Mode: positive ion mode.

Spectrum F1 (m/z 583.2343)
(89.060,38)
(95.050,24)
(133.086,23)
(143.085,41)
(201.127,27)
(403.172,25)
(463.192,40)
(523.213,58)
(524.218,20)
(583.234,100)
Likely formula C26H40O13 ([M+Na]+, ion C26H40NaO13+). Another ion of the same compound would help confirm this. Confidence 0.82. It comes off at 4.1 min.
Peak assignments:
- 89.060: C4H9O2+
- 95.050: C6H7O+
- 143.085: C11H11+
- 403.172: C20H28NaO7+
- 523.213: C24H36NaO11+ loss of C2H4O2
- 583.234: C26H40NaO13+ (precursor)

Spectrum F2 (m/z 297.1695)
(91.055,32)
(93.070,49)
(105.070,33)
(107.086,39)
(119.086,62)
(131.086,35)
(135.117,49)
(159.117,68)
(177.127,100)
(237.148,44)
Formula candidates: C16H25O5+ (score 0.64, explains 100%). Under C16H25O5+: main product ions: 237.148 C14H21O3+, 177.127 C12H17O+, 159.117 C12H15+, 135.117 C10H15+, 131.086 C10H11+, 119.086 C9H11+, 107.086 C8H11+, 105.070 C8H9+, 93.070 C7H9+, 91.055 C7H7+. Losses from the precursor: C2H4O2 to 237.148, C6H10O5 to 135.117. It comes off at 4.1 min.

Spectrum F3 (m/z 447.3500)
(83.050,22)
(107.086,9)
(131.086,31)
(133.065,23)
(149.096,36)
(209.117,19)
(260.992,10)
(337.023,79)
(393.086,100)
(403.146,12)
Best ion formula, uncertain: C28H47O4+. A better scan would help confirm this. Much of the strong signal is not assigned to this ion. It comes off at 4.2 min.

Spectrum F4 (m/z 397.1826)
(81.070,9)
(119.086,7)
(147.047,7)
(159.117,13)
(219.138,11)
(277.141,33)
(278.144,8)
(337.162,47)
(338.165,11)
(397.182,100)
Best ion formula, uncertain: C18H30NaO8+. Another ion of the same compound would help confirm this. Confidence 0.66. It comes off at 4.2 min.
Peak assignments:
- 81.070: C6H9+
- 119.086: C9H11+
- 159.117: C12H15+
- 277.141: C14H22NaO4+
- 337.162: C16H26NaO6+ loss of C2H4O2
- 397.182: C18H30NaO8+ (precursor)

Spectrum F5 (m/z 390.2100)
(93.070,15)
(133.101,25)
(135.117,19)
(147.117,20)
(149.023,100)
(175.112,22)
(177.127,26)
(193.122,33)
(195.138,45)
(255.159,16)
Likely formula C18H28O8 ([M+NH4]+, ion C18H32NO8+). Confidence 0.84. It comes off at 4.2 min.
Peak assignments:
- 93.070: C7H9+
- 135.117: C10H15+
- 147.117: C11H15+
- 149.023: C8H5O3+
- 175.112: C12H15O+
- 177.127: C12H17O+
- 193.122: C12H17O2+
- 195.138: C12H19O2+
- 255.159: C14H23O4+

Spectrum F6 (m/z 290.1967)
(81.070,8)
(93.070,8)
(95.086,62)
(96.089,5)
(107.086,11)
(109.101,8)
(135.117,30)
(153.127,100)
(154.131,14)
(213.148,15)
Likely formula C14H24O5 ([M+NH4]+, ion C14H28NO5+). A better scan would help confirm this. Confidence 0.76. It comes off at 4.2 min.
Peak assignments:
- 81.070: C6H9+
- 93.070: C7H9+
- 95.086: C7H11+
- 107.086: C8H11+
- 109.101: C8H13+
- 135.117: C10H15+
- 153.127: C10H17O+
- 213.148: C12H21O3+ loss of C2H7NO2

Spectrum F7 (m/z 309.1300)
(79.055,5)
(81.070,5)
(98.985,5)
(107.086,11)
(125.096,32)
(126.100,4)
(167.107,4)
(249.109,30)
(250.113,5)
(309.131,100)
Likely formula C14H22O6 ([M+Na]+, ion C14H22NaO6+). Another ion of the same compound would help confirm this. Confidence 0.78. It comes off at 4.2 min.
Peak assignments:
- 79.055: C6H7+
- 81.070: C6H9+
- 107.086: C8H11+
- 125.096: C8H13O+
- 167.107: C10H15O2+
- 249.109: C12H18NaO4+ loss of C2H4O2
- 309.131: C14H22NaO6+ (precursor)

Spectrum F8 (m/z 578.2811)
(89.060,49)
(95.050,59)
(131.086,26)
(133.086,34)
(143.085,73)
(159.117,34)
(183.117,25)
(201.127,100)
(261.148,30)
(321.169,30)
Likely formula C26H40O13 ([M+NH4]+, ion C26H44NO13+). Confidence 0.85. It comes off at 4.2 min.
Peak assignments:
- 89.060: C4H9O2+
- 95.050: C6H7O+
- 131.086: C10H11+
- 143.085: C11H11+
- 159.117: C12H15+
- 183.117: C14H15+
- 201.127: C14H17O+
- 261.148: C16H21O3+
- 321.169: C18H25O5+

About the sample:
Organism: Homo sapiens
Acquired on: Q Exactive
Preparation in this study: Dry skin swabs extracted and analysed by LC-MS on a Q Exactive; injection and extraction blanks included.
Clinical group: post rupture
Time: 6 days since placement
Material: skin swab, left hip (dry swab)
Data set: Swabs from Forensics Body Decomposition Project
